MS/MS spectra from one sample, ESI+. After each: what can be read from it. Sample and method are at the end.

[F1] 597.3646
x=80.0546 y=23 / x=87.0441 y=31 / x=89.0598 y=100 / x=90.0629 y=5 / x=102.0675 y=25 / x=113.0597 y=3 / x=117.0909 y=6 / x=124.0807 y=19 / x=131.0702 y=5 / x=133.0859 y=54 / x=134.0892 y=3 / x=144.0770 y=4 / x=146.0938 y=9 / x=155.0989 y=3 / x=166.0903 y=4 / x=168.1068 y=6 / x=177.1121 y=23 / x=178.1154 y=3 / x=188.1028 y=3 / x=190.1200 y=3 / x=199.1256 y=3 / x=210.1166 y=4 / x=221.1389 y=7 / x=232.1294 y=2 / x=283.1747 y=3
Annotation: Formula: undetermined. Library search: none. RT = 4.7 min

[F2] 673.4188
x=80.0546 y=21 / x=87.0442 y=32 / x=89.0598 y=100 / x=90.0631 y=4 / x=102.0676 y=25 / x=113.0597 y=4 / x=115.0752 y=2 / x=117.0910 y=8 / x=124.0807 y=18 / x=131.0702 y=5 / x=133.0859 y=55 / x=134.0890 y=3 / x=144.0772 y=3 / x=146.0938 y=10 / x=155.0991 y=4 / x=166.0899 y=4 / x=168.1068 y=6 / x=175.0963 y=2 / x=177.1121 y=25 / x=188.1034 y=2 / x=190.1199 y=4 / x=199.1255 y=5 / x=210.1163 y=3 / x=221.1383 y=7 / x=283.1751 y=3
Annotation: Formula: undetermined. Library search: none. RT = 4.7 min

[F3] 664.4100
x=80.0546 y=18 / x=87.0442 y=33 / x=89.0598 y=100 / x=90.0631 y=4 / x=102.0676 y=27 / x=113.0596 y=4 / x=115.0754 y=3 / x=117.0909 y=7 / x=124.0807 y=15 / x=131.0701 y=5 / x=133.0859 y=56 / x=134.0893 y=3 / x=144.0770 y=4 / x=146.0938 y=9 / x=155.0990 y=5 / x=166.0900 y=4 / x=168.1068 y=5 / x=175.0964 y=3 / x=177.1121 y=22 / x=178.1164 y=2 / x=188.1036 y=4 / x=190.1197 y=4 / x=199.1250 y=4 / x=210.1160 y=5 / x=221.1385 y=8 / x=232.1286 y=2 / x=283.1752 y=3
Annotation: Formula: undetermined. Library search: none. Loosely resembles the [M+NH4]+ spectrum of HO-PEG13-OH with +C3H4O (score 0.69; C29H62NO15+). RT = 4.8 min

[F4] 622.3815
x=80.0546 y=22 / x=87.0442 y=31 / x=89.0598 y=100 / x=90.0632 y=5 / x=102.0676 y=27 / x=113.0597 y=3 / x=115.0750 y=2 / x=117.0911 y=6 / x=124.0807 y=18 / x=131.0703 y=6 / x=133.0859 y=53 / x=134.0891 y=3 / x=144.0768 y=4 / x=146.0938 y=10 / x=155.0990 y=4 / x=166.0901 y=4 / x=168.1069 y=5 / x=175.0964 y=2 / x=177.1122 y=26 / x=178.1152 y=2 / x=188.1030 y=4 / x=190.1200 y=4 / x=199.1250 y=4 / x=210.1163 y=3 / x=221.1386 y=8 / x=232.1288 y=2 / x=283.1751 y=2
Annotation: Formula: undetermined. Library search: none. RT = 4.8 min

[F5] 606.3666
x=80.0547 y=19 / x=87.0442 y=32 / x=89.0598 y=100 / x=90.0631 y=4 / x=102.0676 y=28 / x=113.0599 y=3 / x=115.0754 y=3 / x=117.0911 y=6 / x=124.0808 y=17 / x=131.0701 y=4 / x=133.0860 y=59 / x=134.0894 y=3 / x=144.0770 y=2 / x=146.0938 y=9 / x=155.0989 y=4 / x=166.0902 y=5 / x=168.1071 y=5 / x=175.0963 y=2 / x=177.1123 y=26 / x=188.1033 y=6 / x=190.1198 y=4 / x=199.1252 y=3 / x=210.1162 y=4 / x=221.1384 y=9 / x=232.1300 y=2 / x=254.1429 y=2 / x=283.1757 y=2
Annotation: Formula: undetermined. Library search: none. RT = 4.8 min

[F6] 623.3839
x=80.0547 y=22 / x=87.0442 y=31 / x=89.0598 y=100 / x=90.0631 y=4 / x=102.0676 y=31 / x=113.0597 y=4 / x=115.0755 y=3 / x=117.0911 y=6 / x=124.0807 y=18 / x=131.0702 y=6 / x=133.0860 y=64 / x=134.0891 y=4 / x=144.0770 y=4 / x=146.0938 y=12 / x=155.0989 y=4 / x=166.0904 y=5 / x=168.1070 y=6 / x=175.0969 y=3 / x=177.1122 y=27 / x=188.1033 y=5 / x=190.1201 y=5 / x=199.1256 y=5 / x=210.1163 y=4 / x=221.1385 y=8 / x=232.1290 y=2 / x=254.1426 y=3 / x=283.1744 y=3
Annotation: Formula: undetermined. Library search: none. RT = 4.8 min

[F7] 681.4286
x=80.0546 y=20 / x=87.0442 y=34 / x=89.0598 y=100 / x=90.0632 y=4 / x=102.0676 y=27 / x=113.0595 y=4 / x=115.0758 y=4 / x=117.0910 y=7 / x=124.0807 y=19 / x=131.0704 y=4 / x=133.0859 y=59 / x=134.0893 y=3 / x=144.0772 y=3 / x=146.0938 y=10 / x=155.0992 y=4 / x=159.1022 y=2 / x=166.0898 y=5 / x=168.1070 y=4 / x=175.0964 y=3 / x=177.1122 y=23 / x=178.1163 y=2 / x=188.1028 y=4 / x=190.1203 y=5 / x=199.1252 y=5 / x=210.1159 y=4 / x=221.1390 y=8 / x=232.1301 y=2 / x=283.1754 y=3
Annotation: Formula: undetermined. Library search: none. RT = 4.8 min

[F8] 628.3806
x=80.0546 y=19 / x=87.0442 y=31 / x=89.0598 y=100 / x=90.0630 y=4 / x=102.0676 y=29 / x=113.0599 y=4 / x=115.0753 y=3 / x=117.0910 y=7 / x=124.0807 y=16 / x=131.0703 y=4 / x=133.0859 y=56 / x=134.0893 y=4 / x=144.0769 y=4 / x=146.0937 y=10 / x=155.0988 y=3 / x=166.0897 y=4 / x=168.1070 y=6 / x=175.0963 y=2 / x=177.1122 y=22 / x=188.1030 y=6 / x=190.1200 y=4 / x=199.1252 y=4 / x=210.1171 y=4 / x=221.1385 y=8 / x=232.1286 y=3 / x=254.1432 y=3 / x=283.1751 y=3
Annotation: Formula: undetermined. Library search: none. RT = 4.8 min

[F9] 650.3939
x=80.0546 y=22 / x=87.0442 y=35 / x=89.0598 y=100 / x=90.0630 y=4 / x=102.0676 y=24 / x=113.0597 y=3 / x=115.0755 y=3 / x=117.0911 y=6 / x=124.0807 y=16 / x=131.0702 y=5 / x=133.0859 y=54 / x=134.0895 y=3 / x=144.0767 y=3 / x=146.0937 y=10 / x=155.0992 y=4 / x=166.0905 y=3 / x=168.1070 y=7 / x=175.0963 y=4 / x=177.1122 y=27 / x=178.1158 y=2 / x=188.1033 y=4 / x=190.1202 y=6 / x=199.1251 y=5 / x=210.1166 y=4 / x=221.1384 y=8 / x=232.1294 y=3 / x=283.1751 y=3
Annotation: Formula: undetermined. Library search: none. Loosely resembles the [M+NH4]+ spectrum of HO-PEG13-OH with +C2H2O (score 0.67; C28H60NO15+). RT = 4.8 min

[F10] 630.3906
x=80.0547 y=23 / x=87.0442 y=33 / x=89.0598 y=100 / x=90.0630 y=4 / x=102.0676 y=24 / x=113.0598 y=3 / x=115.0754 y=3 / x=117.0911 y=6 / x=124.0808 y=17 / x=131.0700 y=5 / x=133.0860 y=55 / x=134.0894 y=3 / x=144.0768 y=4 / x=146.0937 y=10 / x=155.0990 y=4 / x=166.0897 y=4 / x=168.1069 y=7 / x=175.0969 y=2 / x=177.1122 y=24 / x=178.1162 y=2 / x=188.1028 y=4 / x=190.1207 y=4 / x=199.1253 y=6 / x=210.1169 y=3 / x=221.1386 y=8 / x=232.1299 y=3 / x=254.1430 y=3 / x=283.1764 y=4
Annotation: Formula: undetermined. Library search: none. RT = 4.8 min

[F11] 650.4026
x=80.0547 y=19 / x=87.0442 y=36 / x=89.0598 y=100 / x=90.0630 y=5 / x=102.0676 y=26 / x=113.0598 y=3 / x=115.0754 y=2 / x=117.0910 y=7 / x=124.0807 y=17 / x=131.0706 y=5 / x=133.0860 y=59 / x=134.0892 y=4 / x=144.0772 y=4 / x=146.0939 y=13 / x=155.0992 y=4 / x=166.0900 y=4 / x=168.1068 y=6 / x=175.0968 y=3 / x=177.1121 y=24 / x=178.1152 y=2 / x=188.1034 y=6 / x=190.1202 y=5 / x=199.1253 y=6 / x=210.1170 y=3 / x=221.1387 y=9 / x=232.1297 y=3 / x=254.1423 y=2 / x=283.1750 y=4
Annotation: Formula: undetermined. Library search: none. RT = 4.8 min

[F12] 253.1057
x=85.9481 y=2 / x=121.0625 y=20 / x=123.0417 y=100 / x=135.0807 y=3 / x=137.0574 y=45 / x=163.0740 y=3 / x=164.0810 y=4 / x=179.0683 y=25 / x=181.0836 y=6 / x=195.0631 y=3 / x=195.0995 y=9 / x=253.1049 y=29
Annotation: Ion formula probably C11H18NaO5+. Confidence 0.64. RT = 4.9 min.
Peak assignments: 121.0625 = C6H10NaO+ | 123.0417 = C5H8NaO2+ | 137.0574 = C6H10NaO2+ | 179.0683 = C8H12NaO3+ | 181.0836 = C8H14NaO3+ | 195.0995 = C9H16NaO3+ | 253.1049 = C11H18NaO5+ (precursor)

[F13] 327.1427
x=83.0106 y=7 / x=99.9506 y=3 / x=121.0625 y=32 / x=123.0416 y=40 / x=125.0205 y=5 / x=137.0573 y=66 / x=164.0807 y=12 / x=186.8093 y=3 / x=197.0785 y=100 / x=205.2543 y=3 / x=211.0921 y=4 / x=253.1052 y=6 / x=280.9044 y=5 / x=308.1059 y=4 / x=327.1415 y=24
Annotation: Ion C14H24NaO7+, likely [M+Na]+ of C14H24O7; structure open. Confidence 0.85. RT = 5.0 min.
Peak assignments: 83.0106 = C2H4NaO2+ | 121.0625 = C6H10NaO+ | 123.0416 = C5H8NaO2+ | 125.0205 = C4H6NaO3+ | 137.0573 = C6H10NaO2+ | 197.0785 = C8H14NaO4+ | 253.1052 = C11H18NaO5+ | 327.1415 = C14H24NaO7+ (precursor)

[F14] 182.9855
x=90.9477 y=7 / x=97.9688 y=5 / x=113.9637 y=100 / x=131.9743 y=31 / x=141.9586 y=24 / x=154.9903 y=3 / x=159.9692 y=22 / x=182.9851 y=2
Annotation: Reads as inorganic or metal-containing ion. Confidence 0.80. RT = 5.2 min

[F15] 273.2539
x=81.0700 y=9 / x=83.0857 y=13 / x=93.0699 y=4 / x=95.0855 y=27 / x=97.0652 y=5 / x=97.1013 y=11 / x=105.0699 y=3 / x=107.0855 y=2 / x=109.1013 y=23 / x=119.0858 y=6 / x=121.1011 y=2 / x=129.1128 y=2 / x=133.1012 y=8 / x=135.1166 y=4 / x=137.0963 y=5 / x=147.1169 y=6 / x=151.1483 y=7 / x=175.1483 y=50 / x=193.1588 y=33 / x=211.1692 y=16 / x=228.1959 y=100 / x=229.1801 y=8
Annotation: Precursor loses C2H7N to 228.1959. Candidate ion formulas, none certain: C15H33N2O2+ (score 0.18, explains 69%). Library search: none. RT = 5.2 min

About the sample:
Mass spectrometer: Q Exactive
This injection: run type: blank
Data set: DOM - Patagonia Fjord
Keywords: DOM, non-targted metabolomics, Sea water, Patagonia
